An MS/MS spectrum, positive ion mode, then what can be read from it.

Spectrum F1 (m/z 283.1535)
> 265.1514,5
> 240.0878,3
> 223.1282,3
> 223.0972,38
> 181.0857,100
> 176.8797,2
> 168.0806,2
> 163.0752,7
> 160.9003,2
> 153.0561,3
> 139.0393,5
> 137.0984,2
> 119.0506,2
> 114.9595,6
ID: Ion C15H23O5+, likely [M+H]+ of C15H22O5; structure open. Confidence 0.79. Elutes at 0.5 min.
Peak assignments: 139.0393 C7H7O3+ (loss of C8H16O2); 163.0752 C10H11O2+ (loss of C5H12O3); 181.0857 C10H13O3+ (loss of C5H10O2); 223.0972 C12H15O4+ (loss of C3H8O)

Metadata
Species named by the depositors: Homo sapiens/Rattus norvegicus
Run details: method: QTOF positive mode
Project: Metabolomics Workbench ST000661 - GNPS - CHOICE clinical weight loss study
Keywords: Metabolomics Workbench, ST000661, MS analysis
